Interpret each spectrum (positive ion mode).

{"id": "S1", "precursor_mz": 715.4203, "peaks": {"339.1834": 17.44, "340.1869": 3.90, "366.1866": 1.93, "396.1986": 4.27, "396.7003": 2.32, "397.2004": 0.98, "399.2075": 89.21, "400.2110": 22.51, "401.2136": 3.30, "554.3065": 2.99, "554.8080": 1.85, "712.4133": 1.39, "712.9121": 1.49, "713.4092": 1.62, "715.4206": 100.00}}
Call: Ion formula probably C42H60NaO8+. Another ion of the same compound would help confirm this. RT 403 s.

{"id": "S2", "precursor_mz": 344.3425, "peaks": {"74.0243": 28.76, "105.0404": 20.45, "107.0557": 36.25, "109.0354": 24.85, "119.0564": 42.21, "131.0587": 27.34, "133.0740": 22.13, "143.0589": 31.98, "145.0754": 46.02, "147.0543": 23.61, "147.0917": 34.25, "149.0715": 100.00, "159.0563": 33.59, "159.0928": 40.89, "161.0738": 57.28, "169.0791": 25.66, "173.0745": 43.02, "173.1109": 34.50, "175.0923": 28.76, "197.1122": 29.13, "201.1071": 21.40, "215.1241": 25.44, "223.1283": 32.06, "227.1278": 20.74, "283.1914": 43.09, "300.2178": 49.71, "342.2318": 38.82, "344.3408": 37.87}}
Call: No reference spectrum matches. Formula: undetermined. By mass alone: 74.0243 C2H4NO2+. RT 409 s.

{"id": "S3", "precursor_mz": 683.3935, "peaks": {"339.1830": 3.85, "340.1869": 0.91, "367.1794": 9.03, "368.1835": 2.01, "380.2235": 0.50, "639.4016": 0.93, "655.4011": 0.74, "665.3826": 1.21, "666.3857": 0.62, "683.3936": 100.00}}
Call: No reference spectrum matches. Formula: undetermined. Neutral losses: H2O to 665.3826, CO2 to 639.4016. RT 386 s.

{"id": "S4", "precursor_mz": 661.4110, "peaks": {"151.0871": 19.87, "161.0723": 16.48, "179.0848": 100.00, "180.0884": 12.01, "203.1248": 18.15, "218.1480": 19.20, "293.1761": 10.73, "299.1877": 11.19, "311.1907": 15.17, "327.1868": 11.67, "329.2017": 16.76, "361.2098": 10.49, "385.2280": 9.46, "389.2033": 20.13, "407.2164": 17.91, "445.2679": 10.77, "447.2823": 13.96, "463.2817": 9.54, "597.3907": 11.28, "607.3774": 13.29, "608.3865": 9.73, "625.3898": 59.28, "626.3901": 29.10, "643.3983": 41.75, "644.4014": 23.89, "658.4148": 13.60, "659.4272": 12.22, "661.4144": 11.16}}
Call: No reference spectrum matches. Formula: undetermined. Neutral losses: H2O to 643.3983, 2 H2O to 625.3898, 3 H2O to 607.3774. By mass alone: 151.0871 C8H11N2O+. RT 391 s.

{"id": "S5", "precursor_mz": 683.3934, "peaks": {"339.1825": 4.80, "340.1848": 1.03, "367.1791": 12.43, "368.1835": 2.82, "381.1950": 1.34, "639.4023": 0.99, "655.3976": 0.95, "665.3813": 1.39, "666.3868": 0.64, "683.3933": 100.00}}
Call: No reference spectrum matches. Formula: undetermined. Neutral losses: H2O to 665.3813. RT 387 s.

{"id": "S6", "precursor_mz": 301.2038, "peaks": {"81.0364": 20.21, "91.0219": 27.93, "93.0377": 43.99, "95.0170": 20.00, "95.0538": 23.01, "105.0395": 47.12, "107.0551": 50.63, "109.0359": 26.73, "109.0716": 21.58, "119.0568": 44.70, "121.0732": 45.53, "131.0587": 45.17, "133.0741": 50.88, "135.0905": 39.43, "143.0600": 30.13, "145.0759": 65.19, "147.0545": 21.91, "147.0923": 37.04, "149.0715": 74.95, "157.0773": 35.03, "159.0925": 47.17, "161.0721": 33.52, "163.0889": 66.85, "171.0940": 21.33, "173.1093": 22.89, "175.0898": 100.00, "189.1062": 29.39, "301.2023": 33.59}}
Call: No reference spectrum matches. Formula: undetermined. By mass alone: 147.0923 C9H11N2+, 145.0759 C9H9N2+, 143.0600 C9H7N2+. RT 405 s.

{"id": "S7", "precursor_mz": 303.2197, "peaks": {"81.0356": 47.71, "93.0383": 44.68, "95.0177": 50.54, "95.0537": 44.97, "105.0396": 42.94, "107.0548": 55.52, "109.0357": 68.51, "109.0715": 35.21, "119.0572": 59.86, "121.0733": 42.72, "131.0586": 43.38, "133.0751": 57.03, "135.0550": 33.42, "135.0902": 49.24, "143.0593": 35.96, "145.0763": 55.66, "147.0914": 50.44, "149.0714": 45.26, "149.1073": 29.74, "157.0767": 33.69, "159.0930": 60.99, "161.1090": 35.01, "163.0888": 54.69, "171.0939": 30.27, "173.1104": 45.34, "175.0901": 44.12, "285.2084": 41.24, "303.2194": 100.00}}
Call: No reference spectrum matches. Formula: undetermined. Neutral losses: H2O to 285.2084. By mass alone: 149.1073 C9H13N2+, 145.0763 C9H9N2+. RT 384 s.

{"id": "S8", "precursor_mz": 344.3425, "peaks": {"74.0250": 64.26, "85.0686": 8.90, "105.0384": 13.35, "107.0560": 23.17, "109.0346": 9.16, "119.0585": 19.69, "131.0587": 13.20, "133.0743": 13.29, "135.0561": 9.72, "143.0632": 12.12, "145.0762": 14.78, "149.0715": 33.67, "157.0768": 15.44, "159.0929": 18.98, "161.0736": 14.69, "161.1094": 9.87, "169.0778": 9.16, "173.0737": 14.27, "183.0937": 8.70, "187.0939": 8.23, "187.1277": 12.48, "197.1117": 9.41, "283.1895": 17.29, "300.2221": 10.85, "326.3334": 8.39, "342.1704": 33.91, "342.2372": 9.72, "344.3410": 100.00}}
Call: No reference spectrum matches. Formula: undetermined. RT 406 s.

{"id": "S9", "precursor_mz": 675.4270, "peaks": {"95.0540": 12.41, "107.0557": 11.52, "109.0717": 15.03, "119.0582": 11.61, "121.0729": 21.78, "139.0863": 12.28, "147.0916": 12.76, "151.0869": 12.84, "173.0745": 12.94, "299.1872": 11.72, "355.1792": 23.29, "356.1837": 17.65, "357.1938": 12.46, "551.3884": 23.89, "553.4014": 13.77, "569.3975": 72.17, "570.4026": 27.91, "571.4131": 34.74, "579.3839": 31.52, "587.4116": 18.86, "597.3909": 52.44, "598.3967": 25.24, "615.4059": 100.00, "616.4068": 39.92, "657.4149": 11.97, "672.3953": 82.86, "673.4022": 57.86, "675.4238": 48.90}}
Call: Ion formula probably C42H59O7+. RT 404 s.

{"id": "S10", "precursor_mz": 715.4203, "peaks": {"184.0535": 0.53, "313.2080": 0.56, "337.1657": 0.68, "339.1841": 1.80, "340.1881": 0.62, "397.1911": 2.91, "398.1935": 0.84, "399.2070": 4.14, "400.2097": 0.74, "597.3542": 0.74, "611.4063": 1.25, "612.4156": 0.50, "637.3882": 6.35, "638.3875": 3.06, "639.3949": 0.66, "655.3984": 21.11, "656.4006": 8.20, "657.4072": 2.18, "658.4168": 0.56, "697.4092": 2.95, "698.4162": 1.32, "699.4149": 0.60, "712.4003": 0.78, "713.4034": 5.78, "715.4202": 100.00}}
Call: Ion formula probably C42H60NaO8+. Another ion of the same compound would help confirm this. (p = 0.62). RT 399 s.
Peaks:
- 611.4063 C39H56NaO4+
- 697.4092 C42H58NaO7+
- 715.4202 precursor

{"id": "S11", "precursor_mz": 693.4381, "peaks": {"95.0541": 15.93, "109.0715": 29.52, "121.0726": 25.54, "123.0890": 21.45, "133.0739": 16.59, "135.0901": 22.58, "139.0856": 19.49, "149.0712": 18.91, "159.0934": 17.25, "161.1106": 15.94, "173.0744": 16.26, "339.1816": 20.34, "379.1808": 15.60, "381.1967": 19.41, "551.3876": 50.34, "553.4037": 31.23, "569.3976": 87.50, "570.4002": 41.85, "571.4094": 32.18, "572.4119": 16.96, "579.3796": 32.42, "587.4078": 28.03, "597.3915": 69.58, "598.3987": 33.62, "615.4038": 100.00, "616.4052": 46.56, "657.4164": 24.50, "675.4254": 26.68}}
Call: Ion formula probably C42H61O8+. RT 409 s.

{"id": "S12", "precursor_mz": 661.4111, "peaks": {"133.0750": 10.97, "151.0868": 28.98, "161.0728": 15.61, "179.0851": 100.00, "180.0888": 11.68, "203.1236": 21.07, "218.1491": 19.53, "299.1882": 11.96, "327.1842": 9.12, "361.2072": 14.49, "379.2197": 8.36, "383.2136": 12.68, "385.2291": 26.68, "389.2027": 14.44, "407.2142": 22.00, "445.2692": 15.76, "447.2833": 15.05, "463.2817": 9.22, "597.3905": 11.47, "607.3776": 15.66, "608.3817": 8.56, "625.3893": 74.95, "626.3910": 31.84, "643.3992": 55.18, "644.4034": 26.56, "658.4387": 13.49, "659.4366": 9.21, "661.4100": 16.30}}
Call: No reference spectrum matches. Formula: undetermined. Neutral losses: H2O to 643.3992, 2 H2O to 625.3893, 3 H2O to 607.3776. By mass alone: 151.0868 C8H11N2O+. RT 406 s.

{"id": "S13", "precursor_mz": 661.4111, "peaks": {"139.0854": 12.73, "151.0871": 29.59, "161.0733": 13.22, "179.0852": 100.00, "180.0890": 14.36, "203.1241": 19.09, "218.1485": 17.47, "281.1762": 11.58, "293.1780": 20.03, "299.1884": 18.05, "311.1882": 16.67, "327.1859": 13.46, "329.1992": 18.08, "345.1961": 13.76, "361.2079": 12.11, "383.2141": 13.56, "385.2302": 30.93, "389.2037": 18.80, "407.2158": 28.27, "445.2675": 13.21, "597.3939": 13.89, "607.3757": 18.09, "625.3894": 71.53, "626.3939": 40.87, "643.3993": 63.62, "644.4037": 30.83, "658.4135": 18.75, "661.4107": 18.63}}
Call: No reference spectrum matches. Formula: undetermined. Neutral losses: H2O to 643.3993, 2 H2O to 625.3894, CH2O2 + H2O to 597.3939. By mass alone: 151.0871 C8H11N2O+. RT 386 s.

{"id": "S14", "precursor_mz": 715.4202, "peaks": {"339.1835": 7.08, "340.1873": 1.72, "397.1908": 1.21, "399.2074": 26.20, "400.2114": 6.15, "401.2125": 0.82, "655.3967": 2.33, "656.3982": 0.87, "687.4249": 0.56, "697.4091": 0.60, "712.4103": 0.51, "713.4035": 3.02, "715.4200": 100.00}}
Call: Ion formula probably C42H60NaO8+. Another ion of the same compound would help confirm this. RT 408 s.

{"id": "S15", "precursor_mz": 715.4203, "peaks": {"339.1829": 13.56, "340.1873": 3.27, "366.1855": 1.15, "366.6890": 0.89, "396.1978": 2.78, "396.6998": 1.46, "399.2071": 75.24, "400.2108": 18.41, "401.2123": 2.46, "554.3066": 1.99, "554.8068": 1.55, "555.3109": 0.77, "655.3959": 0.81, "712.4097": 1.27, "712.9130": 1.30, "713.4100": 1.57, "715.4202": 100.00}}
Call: Ion formula probably C42H60NaO8+. Another ion of the same compound would help confirm this. RT 402 s.

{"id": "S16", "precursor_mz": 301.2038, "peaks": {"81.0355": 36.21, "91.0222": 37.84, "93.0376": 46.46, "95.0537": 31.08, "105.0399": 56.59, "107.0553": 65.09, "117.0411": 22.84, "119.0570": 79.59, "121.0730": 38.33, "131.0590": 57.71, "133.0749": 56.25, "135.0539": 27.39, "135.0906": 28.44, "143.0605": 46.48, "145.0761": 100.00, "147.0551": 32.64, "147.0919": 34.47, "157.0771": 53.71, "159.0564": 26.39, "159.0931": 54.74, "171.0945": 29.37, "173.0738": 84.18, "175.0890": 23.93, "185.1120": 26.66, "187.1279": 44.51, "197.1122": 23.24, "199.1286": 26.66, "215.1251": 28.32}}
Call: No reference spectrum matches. Formula: undetermined. By mass alone: 147.0919 C9H11N2+, 145.0761 C9H9N2+, 143.0605 C9H7N2+. RT 389 s.

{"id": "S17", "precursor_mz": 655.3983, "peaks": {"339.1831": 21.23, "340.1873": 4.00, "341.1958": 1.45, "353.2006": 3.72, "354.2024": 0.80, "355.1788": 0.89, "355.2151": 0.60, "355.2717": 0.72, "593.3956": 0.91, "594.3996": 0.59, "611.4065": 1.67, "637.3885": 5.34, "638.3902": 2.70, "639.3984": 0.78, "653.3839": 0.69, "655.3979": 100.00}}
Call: C40H56NaO6+; most likely C40H56O6 as [M+Na]+. No structure assigned. RT 386 s.

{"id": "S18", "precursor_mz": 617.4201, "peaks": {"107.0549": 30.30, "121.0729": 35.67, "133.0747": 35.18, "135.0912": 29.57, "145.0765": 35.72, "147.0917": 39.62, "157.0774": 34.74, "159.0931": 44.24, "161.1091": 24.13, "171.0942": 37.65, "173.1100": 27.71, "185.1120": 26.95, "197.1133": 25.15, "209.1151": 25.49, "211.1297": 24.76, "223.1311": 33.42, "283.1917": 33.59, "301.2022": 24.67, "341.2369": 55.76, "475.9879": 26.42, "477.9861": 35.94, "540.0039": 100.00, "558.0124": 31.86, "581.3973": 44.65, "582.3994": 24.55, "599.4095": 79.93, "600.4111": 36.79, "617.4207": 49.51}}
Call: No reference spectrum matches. Formula: undetermined. Neutral losses: H2O to 599.4095, 2 H2O to 581.3973. By mass alone: 147.0917 C9H11N2+, 145.0765 C9H9N2+, 135.0912 C8H11N2+. RT 407 s.

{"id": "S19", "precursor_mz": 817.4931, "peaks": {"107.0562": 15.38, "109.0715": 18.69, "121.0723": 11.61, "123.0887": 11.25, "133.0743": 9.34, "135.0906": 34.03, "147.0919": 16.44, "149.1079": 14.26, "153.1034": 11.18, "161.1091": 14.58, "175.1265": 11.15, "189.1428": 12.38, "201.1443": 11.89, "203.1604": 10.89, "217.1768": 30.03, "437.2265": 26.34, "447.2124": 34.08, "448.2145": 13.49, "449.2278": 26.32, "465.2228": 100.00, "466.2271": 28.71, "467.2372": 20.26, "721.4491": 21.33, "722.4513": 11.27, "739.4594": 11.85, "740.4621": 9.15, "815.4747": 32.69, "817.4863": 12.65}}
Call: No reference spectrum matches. Formula: undetermined. By mass alone: 149.1079 C9H13N2+, 147.0919 C9H11N2+. RT 397 s.

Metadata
Organism or sample type: Sarcophyton glaucum
Acquired on: maXis
Preparation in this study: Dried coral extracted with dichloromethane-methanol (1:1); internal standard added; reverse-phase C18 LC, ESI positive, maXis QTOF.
Sample metadata: method: C18 reverse phase, ESI positive, maXis; latitude and longitude as deposited: 7.54 N, 134.47 E; genotype: clade F; extract: dichloromethane-methanol (1:1); material: soft coral tissue, dried
Study: Sarcophyton coral samples from Palau
